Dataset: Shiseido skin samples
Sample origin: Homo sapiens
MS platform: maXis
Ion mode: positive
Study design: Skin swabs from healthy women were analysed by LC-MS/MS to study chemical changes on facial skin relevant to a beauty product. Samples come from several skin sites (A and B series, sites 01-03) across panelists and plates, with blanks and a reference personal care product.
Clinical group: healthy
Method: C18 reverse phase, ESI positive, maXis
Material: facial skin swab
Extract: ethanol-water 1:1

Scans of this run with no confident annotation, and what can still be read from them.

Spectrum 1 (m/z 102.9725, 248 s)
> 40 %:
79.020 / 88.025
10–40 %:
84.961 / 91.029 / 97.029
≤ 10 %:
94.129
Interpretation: Reads as inorganic or metal-containing ion. A better scan would help confirm this. Confidence 0.77.

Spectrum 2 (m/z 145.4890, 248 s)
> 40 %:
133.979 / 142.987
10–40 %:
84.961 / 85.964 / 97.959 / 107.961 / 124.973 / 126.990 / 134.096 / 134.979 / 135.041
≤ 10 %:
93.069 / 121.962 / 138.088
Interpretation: Reads as inorganic or metal-containing ion. Confidence 0.80.

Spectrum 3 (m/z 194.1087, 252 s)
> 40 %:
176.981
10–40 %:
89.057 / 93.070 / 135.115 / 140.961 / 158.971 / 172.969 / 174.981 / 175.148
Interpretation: Reads as inorganic or metal-containing ion. A better scan would help confirm this. Confidence 0.71.

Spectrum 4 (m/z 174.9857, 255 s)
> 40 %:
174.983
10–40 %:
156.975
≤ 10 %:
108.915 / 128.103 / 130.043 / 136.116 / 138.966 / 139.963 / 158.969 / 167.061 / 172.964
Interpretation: Reads as inorganic or metal-containing ion. A better scan would help confirm this. Confidence 0.61.

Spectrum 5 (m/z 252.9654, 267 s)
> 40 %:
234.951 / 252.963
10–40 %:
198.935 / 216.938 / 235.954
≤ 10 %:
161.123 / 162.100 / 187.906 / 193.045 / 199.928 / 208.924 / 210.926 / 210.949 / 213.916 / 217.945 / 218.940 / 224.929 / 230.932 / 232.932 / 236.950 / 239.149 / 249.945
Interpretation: Reads as inorganic or metal-containing ion. Confidence 0.80.

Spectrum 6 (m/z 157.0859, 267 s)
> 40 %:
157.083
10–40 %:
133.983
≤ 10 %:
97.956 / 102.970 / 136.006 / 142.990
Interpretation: Reads as inorganic or metal-containing ion. A better scan would help confirm this. Confidence 0.71.

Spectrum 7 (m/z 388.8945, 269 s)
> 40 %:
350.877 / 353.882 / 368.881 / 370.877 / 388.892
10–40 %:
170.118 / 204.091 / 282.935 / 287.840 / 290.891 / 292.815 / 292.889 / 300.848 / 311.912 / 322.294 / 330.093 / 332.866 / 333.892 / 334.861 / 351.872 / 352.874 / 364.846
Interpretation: Mass differences fit 2 H2O to 352.874, 3 H2O to 334.861.

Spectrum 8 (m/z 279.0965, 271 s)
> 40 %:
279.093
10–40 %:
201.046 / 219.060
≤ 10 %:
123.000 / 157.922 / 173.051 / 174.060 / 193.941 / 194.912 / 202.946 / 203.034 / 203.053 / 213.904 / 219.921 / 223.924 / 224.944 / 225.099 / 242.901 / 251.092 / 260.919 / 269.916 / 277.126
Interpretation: Ion formula probably C18H16OP+. A better scan would help confirm this.

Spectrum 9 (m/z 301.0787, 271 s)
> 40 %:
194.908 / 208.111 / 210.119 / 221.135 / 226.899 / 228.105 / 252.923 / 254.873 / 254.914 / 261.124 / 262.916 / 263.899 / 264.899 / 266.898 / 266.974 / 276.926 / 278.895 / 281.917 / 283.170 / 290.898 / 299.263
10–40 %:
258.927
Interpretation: Ion formula probably C18H15NaOP+. This ion alone may not settle the call. Much of the strong signal is not assigned to this ion.

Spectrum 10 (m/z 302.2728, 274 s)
> 40 %:
183.177 [C12H23O+] / 266.249 [C17H32NO+ loss of 2 H2O]
10–40 %:
91.051 / 130.054 / 137.060 / 145.947 / 148.063 / 236.239 [C16H30N+ loss of CH6O3] / 246.221 / 267.252 / 284.264 / 302.272 [C17H36NO3+ (precursor)]
≤ 10 %:
84.083 / 89.061 / 132.099 / 189.065 / 249.224 [C17H29O+ loss of 2 H2O + NH3] / 254.931 / 264.235 / 285.250 / 291.128 / 299.001
Interpretation: Ion formula probably C17H36NO3+. A better scan would help confirm this. Confidence 0.71.
Candidates for C17H35NO3 [M+H]+, with the chance of each: 0.07 2-dodecyl-5-(hydroxymethyl)pyrrolidine-3,4-diol, CCCCCCCCCCCCC1NC(CO)C(O)C1O; 0.04 2-(1-hydroxytridecyl)pyrrolidine-3,4-diol, CCCCCCCCCCCCC(O)C1NCC(O)C1O; 0.89 something else

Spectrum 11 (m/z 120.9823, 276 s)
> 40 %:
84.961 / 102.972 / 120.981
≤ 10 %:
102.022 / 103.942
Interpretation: Reads as inorganic or metal-containing ion. A better scan would help confirm this. Confidence 0.69.

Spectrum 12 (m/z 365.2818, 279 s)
> 40 %:
365.277 [C19H38N2NaO3+ (precursor)]
10–40 %:
307.271 [C17H36N2NaO+ loss of C2H2O2]
≤ 10 %:
124.085 / 126.053 [C4H9NNaO2+] / 136.074 / 151.980 / 184.945 / 213.936 / 240.231 [C15H30NO+] / 241.235 / 245.064 / 259.951 / 262.213 [C15H29NNaO+] / 263.220 / 278.111 / 279.880 / 288.889 / 295.105 / 300.883 / 308.272 / 321.116 / 362.386
Interpretation: [M+Na]+ of C19H38N2O3: Lauramidopropyl betaine, CCCCCCCCCCCC(=O)NCCC[N+](C)(C)CC(=O)[O-], or an isomer much like it. A better scan would help confirm this. Confidence 0.93.
Candidates for C19H38N2O3 [M+Na]+, with the chance of each: 0.93 Lauramidopropyl betaine, CCCCCCCCCCCC(=O)NCCC[N+](C)(C)CC(=O)[O-]; 0.07 something else

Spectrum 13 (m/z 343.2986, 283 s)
> 40 %:
240.232 [C15H30NO+]
10–40 %:
241.235 / 343.296 [C19H39N2O3+ (precursor)]
≤ 10 %:
103.072 / 143.105 / 156.073 / 183.169 / 223.061 / 234.786 / 240.017 / 240.288 / 241.272 / 242.240 / 243.055 / 254.843 / 271.100 / 271.177 / 281.044 / 281.109 / 284.864 / 332.967 / 341.160
Interpretation: The ion is C19H39N2O3+. A better scan would help confirm this. Confidence 0.95.

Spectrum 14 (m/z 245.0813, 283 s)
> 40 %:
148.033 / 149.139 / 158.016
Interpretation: Ion formula probably C12H14NaO4+. This ion alone may not settle the call.

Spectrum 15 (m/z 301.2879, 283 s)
> 40 %:
240.232 [C15H30NO+ loss of C2H7NO] / 301.285 [C17H37N2O2+ (precursor)]
10–40 %:
241.235
Interpretation: [M+H]+ of C17H36N2O2; probably lauramidopropyl dimethylamine oxide, CCCCCCCCCCCC(=O)NCCC[N+](C)(C)[O-] or a near isomer. Confidence 0.76.
Candidates for C17H36N2O2 [M+H]+, with the chance of each: 0.76 lauramidopropyl dimethylamine oxide, CCCCCCCCCCCC(=O)NCCC[N+](C)(C)[O-]; 0.24 something else

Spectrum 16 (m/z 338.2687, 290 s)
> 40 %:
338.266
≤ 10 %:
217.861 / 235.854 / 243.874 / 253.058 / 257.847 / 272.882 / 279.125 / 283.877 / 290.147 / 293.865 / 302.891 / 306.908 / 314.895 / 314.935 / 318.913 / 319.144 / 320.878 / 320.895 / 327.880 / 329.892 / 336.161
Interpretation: Ion formula probably C18H37NNaO3+. This ion alone may not settle the call.

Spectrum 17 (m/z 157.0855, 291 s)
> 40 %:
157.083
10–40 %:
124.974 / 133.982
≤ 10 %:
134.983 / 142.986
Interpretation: Reads as inorganic or metal-containing ion. Confidence 0.80.

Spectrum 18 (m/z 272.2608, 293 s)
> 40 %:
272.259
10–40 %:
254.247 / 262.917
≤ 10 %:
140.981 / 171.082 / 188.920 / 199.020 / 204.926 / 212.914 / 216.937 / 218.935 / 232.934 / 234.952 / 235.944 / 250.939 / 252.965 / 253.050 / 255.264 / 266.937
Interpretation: The ion is C16H34NO2+. A better scan would help confirm this.

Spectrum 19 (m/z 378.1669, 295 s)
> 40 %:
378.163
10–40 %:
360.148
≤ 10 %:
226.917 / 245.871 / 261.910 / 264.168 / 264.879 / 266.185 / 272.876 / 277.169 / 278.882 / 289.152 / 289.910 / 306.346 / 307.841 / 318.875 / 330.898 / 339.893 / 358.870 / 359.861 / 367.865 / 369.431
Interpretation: Ion formula probably C21H26ClFNO2+. A better scan would help confirm this.

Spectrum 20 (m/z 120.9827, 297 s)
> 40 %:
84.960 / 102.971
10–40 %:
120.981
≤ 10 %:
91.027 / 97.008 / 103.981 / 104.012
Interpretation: Reads as inorganic or metal-containing ion. A better scan would help confirm this. Confidence 0.75.

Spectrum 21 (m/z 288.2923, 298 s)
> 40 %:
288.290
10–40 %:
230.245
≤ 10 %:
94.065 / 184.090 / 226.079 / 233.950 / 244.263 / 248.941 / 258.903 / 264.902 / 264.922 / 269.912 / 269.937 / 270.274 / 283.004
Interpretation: Ion formula probably C17H38NO2+. A better scan would help confirm this.

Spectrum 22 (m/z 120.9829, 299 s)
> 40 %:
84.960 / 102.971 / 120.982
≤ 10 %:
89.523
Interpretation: Reads as inorganic or metal-containing ion. A better scan would help confirm this. Confidence 0.72.
